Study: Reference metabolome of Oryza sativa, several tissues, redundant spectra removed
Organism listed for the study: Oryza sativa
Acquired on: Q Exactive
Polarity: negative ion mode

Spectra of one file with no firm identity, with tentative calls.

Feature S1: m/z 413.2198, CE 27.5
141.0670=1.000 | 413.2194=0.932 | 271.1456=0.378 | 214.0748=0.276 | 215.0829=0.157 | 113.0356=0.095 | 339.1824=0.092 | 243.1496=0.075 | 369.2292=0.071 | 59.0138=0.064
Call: Ion formula probably C22H29N4O4-.
Assigned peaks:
413.2194: C22H29N4O4- (precursor)
369.2292: C21H29N4O2- loss of CO2
339.1824: C19H23N4O2- loss of C3H6O2
271.1456: C16H19N2O2-
243.1496: C15H19N2O-
215.0829: C12H11N2O2-
214.0748: C12H10N2O2-•
141.0670: C6H9N2O2-
113.0356: C4H5N2O2-
59.0138: C2H3O2-

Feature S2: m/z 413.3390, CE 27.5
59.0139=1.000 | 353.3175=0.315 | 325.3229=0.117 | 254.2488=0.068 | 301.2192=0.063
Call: Ion formula probably C23H45N2O4-.
Assigned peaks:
353.3175: C21H41N2O2- loss of C2H4O2
325.3229: C20H41N2O- loss of C3H4O3
254.2488: C16H32NO-
59.0139: C2H3O2-

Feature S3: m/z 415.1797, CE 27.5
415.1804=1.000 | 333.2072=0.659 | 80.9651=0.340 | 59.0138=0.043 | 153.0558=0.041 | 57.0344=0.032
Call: Small ions: 153.0558 C8H9O3-, 59.0138 C2H3O2-. Candidate ion formulas, none certain: C20H31O7S- (score 0.31, explains 86%). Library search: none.

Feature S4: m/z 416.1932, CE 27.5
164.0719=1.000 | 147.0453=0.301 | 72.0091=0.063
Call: Small ions: 72.0091 C2H2NO2-. Candidate ion formulas, none certain: C19H30NO9- (score 0.50, explains 94%). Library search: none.

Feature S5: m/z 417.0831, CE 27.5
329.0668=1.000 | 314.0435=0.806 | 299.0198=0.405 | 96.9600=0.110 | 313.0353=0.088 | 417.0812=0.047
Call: Ion formula probably C20H17O10-.
Assigned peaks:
417.0812: C20H17O10- (precursor)
329.0668: C17H13O7- loss of C3H4O3
314.0435: C16H10O7-•
313.0353: C16H9O7-

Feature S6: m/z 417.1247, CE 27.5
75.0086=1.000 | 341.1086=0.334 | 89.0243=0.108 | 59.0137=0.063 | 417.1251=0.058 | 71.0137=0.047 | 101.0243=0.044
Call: Small ions: 89.0243 C3H5O3-, 75.0086 C2H3O3-, 59.0137 C2H3O2-. Formula: undetermined. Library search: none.

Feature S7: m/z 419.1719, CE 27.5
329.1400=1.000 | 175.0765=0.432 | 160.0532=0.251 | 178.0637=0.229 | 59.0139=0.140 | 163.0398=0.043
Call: Small ions: 59.0139 C2H3O2-. Candidate ion formulas, none certain: C23H23N4O4- (score 0.49, explains 80%); C22H27O8- (score 0.39, explains 80%); C23H31O3S2- (score 0.11, explains 80%). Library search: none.

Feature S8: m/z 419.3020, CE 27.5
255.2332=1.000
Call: Likely formula C22H44O7 ([M-H]-, ion C22H43O7-).
Assigned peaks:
255.2332: C16H31O2-
Possible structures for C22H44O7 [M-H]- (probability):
2,3,4,5,6-pentahydroxyhexyl hexadecanoate, CCCCCCCCCCCCCCCC(=O)OCC(O)C(O)C(O)C(O)CO (0.41)
CCCCCCCCCCCCCCCC(=O)OC(C(O)CO)C(O)C(O)CO (0.08)
CCCCCCCCCCCCCCCC(=O)OC(CO)C(O)C(O)C(O)CO (0.03)
other (0.48)
